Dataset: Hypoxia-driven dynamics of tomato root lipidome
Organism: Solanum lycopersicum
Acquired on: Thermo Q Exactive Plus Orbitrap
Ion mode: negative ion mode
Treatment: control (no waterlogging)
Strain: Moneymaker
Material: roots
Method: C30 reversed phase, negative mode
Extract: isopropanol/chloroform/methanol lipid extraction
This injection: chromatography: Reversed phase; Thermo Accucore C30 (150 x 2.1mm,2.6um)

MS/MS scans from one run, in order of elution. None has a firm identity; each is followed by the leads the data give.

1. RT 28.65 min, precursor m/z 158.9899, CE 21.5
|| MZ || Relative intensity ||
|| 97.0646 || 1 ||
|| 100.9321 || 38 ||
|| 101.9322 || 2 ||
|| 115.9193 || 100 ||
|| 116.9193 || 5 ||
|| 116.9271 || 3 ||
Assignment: Reads as inorganic or metal-containing ion. (p = 0.80) The spectrum may be mixed.

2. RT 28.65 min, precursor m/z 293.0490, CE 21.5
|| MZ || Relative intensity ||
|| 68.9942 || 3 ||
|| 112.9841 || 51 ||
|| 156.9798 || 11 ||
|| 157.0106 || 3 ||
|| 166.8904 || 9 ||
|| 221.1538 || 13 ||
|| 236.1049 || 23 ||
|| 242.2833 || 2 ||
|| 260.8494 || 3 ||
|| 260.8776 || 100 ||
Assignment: Reads as inorganic or metal-containing ion. (p = 0.80) The spectrum may be mixed.

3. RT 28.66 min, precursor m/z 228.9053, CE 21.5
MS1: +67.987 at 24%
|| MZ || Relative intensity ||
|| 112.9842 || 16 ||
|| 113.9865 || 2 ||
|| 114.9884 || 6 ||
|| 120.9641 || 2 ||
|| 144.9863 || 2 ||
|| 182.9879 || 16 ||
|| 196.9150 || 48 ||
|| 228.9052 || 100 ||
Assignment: Reads as inorganic or metal-containing ion. (p = 0.80)

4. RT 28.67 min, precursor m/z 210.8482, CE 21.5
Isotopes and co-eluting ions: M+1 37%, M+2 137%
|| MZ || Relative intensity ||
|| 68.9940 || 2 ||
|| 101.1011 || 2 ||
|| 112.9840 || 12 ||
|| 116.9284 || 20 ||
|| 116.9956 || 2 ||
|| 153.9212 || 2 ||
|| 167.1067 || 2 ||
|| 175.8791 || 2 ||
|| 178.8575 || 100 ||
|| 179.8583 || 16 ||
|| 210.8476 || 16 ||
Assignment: Reads as inorganic or metal-containing ion. (p = 0.80)

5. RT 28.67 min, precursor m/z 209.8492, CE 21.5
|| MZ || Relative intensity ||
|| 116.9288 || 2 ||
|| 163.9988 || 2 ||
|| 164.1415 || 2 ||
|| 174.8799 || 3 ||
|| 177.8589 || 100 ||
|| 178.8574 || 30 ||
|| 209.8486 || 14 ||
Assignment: Reads as inorganic or metal-containing ion. (p = 0.80)

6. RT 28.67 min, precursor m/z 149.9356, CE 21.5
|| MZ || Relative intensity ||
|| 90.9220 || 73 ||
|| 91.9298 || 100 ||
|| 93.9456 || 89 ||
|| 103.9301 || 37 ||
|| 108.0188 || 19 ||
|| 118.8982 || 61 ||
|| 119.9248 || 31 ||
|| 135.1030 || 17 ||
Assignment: Reads as inorganic or metal-containing ion. (p = 0.80)

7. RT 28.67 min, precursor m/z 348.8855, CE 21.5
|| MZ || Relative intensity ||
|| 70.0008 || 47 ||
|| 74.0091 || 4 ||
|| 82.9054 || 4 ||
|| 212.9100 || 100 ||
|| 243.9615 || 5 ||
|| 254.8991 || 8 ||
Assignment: Reads as inorganic or metal-containing ion. This scan alone may not settle the call. (p = 0.78)

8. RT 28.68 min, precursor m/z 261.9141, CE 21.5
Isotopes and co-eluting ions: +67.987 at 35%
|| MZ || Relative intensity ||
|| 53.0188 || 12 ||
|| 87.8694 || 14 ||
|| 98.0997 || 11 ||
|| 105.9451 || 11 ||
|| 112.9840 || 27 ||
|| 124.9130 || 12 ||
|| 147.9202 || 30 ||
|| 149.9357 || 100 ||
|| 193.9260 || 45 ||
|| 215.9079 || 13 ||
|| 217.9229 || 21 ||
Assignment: Reads as inorganic or metal-containing ion. (p = 0.80)

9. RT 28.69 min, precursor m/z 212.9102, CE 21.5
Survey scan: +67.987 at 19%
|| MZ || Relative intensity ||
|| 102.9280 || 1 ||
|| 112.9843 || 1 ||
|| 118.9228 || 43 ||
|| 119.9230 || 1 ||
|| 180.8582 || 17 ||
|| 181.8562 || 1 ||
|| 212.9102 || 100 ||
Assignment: Reads as inorganic or metal-containing ion. (p = 0.80)

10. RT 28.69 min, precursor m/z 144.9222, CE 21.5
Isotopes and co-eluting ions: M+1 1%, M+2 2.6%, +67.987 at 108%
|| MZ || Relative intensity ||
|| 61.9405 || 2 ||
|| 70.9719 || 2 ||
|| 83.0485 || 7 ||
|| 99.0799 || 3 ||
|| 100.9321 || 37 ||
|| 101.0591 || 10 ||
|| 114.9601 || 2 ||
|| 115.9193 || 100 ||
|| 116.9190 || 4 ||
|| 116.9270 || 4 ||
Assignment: Reads as inorganic or metal-containing ion. (p = 0.80)

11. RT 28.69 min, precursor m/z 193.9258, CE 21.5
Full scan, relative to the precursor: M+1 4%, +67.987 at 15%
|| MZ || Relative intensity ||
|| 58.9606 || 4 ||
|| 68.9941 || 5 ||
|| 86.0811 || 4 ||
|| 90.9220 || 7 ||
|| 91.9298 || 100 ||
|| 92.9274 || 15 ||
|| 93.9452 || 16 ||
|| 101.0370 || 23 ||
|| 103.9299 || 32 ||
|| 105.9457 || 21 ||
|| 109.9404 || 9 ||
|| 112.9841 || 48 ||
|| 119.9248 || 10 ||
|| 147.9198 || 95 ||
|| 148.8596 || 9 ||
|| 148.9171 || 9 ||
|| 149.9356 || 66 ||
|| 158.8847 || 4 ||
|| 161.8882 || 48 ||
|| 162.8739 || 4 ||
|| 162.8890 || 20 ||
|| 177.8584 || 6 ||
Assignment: Reads as inorganic or metal-containing ion. (p = 0.80)

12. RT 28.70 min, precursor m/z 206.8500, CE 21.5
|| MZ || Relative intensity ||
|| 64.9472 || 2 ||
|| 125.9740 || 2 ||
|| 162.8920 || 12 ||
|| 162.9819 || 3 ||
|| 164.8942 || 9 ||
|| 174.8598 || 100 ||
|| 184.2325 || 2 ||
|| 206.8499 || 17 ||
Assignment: Reads as inorganic or metal-containing ion. (p = 0.80)

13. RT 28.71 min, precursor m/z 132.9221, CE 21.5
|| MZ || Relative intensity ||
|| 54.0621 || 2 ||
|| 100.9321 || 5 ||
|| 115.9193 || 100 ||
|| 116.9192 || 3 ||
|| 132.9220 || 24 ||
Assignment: Reads as inorganic or metal-containing ion. This scan alone may not settle the call. (p = 0.77)

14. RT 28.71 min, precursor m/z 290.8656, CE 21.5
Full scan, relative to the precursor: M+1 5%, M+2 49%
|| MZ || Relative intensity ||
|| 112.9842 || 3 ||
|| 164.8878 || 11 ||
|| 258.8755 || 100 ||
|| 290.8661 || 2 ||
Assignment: Reads as inorganic or metal-containing ion. This scan alone may not settle the call. (p = 0.78)

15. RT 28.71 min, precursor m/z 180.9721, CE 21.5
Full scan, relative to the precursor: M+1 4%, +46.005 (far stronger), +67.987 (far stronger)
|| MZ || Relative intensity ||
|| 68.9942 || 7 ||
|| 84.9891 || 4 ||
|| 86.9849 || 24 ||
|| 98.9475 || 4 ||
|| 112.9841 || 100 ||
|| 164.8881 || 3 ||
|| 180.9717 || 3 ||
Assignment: Reads as inorganic or metal-containing ion. (p = 0.80)
